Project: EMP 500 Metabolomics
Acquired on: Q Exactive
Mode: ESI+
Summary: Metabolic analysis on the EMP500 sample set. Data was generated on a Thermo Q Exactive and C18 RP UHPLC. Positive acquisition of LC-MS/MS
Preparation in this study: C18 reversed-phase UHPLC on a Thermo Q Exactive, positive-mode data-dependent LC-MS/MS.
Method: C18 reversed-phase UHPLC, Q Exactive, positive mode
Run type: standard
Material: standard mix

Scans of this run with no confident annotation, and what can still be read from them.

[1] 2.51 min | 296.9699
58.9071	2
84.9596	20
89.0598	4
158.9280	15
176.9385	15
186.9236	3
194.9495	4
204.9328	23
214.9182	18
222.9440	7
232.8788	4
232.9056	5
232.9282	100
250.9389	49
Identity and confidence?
Likely inorganic or metal-containing ion. Estimated probability 0.80.

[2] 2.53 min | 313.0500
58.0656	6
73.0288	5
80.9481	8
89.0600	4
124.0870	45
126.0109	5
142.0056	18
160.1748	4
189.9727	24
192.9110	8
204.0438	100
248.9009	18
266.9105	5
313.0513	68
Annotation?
Fragments: 189.9727 C6H5ClNO2S+, 142.0056 C6H5ClNO+, 126.0109 C6H5ClN+, 124.0870 C6H10N3+, 73.0288 C3H5O2+, 58.0656 C3H8N+. Best ion formula, uncertain: C12H14ClN4O2S+. Estimated probability 0.61.
Structure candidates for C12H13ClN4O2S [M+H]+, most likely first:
- Cc1cc(C)nc(NS(=O)(=O)c2ccc(N)c(Cl)c2)n1 (30%)
- Cc1cc(C)nc(NS(=O)(=O)c2ccc(N)cc2Cl)n1 (12%)
- Cc1cc(C)nc(NS(=O)(=O)c2ccc(NCl)cc2)n1 (4%)
- none of these (54%)

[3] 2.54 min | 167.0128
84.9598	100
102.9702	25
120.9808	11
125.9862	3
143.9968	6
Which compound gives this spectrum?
Likely inorganic or metal-containing ion. Estimated probability 0.80.

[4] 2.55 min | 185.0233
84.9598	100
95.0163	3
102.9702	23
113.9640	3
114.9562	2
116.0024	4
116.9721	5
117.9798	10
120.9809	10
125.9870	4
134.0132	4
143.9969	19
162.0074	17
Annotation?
Reads as calcium adduct ion (CaC5H9N2O3+). Estimated probability 0.93.

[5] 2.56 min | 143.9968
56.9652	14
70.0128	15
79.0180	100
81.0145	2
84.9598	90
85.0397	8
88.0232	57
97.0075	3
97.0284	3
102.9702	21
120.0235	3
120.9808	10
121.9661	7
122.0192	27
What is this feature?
Small ions: 79.0180 C5H3O+. No formula scored well. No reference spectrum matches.

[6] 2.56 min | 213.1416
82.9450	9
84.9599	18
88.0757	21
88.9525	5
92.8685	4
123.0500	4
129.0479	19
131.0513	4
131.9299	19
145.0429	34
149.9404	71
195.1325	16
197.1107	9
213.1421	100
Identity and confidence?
Mass differences fit H2O to 195.1325. No formula scored well. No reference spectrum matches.

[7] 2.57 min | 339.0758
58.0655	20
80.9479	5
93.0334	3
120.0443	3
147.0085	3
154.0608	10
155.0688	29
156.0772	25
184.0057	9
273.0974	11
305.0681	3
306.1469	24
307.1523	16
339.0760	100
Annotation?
[M+H]+ of C13H14N4O5S; a weak lead is COc1cc(NS(=O)(=O)c2ccc(NC=O)cc2)nc(OC)n1 or something close to it. Likely class: Benzene and substituted derivatives. Estimated probability 0.52.
Structure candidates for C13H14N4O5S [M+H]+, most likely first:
- COc1cc(NS(=O)(=O)c2ccc(NC=O)cc2)nc(OC)n1 (41%)
- COc1cc(OC)nc(NS(=O)(=O)c2ccc(NC=O)cc2)n1 (in silico) (8%)
- none of these (51%)

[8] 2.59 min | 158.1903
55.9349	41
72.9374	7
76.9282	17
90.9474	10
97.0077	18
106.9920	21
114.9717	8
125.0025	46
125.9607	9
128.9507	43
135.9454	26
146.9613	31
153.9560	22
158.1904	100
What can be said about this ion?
Best ion formula, uncertain: C10H24N+. The call may need more than this one scan. Much of the strong signal is not assigned to this ion.

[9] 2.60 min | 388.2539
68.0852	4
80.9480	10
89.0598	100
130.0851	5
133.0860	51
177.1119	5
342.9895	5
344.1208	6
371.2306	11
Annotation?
Peaks explained: 133.0860 C6H13O3+, 89.0598 C4H9O2+. Likely Octaethylene glycol, OCCOCCOCCOCCOCCOCCOCCOCCO (C16H34O9, [M+NH4]+). Likely class: Organooxygen compounds. Estimated probability 0.77.
Structure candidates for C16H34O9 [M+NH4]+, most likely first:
- Octaethylene glycol, OCCOCCOCCOCCOCCOCCOCCOCCO (77%)
- none of these (23%)

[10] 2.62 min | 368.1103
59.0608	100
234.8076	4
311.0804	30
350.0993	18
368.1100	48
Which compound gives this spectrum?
Mass differences fit H2O to 350.0993. Best ion formula, uncertain: C18H19NNaO6+. A better scan would help confirm this. Much of the strong signal is not assigned to this ion.

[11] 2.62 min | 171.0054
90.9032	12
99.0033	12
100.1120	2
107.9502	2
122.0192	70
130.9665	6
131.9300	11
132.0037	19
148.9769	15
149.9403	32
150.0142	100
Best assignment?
Best ion formula, uncertain: C8H4NaO3+. Another ion of the same compound would help confirm this. Much of the strong signal is not assigned to this ion.

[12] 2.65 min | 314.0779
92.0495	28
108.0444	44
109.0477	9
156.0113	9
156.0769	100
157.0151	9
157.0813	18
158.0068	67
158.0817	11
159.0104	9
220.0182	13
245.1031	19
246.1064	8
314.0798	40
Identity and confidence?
Best ion formula, uncertain: C18H13NNaO3+. Another ion of the same compound would help confirm this.

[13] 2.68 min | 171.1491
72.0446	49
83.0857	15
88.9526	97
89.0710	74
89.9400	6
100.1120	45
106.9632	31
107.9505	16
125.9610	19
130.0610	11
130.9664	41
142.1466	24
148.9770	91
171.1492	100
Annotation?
Fragments: 100.1120 C6H14N+, 89.0710 C3H9N2O+, 72.0446 C3H6NO+. Ion C9H19N2O+, likely [M+H]+ of C9H18N2O; structure open.

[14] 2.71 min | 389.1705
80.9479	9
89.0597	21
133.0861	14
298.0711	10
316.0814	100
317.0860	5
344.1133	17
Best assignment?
Mass differences fit C2H7N to 344.1133. Candidate ion formulas, none certain: C20H25N2O6+ (73% of fragment height). Top candidate: [M+H]+ of C20H24N2O6. If C20H25N2O6+: fragment formulas: 316.0814 C16H14NO6+, 89.0597 C4H9O2+. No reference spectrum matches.

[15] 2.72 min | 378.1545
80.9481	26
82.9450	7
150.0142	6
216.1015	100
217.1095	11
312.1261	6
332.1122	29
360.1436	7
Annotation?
Mass differences fit C2H6O to 332.1122, C6H10O5 to 216.1015. Assigned ions: 360.1436 C19H22NO6+, 332.1122 C17H18NO6+, 216.1015 C13H14NO2+. Best ion formula, uncertain: C19H24NO7+. Estimated probability 0.57.

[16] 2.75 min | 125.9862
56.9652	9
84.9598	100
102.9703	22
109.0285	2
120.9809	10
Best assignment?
Reads as calcium adduct ion (CaC3H4NO2+). Estimated probability 0.65.

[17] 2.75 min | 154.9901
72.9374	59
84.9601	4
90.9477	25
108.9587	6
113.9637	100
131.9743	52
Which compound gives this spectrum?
Likely inorganic or metal-containing ion. Estimated probability 0.80.

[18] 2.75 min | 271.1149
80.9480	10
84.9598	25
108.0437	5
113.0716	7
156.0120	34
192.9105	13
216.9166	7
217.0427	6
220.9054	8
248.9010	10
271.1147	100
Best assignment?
Ion formula C11H20NaO6+; adduct and structure open. Another ion of the same compound would help confirm this.

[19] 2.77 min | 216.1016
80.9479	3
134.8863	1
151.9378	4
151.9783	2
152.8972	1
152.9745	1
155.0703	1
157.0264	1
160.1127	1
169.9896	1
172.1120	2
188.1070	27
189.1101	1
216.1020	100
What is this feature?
Mass differences fit CO to 188.1070. Main product ions: 188.1070 C12H14NO+, 172.1120 C12H14N+. Ion C13H14NO2+, likely [M+H]+ of C13H13NO2; structure open. Estimated probability 0.74.

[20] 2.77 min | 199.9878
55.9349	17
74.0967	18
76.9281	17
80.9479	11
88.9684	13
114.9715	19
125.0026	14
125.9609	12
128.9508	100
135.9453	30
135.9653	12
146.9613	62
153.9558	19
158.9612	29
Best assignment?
Likely inorganic or metal-containing ion. Estimated probability 0.80.

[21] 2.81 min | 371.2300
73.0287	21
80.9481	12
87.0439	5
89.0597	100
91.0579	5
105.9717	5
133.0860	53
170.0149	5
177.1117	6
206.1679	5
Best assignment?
Assigned ions: 177.1117 C8H17O4+, 133.0860 C6H13O3+, 89.0597 C4H9O2+, 73.0287 C3H5O2+. Likely Octaethylene glycol, OCCOCCOCCOCCOCCOCCOCCOCCO or a close isomer (C16H34O9, [M+H]+). Estimated probability 0.76.
Structure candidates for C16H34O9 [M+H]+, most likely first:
- Octaethylene glycol, OCCOCCOCCOCCOCCOCCOCCOCCO (45%)
- none of these (55%)

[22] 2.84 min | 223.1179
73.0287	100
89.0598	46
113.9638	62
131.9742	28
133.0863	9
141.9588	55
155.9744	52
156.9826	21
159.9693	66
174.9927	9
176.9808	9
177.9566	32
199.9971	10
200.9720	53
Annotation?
Fragment formulas: 133.0863 C6H13O3+, 89.0598 C4H9O2+, 73.0287 C3H5O2+. Ion C9H19O6+, likely [M+H]+ of C9H18O6; structure open. Much of the strong signal is not assigned to this ion.

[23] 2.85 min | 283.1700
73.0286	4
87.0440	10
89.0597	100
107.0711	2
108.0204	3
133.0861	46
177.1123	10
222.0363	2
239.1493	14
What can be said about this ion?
Small ions: 133.0861 C6H13O3+, 89.0597 C4H9O2+, 87.0440 C4H7O2+. Often a marker: 133.0861 (polyethylene glycol unit), 89.0597 (polyethylene glycol unit); isomers are possible. No formula scored well. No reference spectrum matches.

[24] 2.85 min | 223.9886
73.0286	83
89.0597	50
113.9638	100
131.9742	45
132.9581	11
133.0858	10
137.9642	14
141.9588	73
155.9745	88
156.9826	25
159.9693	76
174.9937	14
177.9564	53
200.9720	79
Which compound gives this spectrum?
Likely inorganic or metal-containing ion. Estimated probability 0.80.

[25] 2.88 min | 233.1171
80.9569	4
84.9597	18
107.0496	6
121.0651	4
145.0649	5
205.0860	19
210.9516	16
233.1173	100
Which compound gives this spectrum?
Mass differences fit C2H4 to 205.0860. Ion formula C14H17O3+; adduct and structure open. A better scan would help confirm this.

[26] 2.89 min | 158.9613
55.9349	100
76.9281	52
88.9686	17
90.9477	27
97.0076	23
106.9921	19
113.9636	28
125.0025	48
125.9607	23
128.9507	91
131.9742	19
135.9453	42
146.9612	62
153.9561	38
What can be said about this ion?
Likely inorganic or metal-containing ion. Estimated probability 0.80.

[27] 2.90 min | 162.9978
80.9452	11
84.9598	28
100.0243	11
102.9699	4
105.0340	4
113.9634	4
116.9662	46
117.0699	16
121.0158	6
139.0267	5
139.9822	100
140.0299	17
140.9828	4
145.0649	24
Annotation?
Likely inorganic or metal-containing ion. Estimated probability 0.80.

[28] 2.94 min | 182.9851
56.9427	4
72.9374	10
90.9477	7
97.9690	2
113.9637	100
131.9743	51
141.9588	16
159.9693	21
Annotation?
Likely inorganic or metal-containing ion. Estimated probability 0.80.

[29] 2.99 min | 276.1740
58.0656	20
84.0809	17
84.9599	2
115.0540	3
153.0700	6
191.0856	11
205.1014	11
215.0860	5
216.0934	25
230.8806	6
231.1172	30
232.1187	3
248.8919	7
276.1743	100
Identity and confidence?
Mass differences fit C2H7N to 231.1172. Fragments: 231.1172 C18H15+, 84.0809 C5H10N+, 58.0656 C3H8N+. Likely cyclobenzaprine, CN(C)CCC=C1c2ccccc2C=Cc2ccccc21 (C20H21N, [M+H]+). Estimated probability 0.74.
Structure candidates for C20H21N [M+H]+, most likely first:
- cyclobenzaprine, CN(C)CCC=C1c2ccccc2C=Cc2ccccc21 (74%)
- none of these (26%)
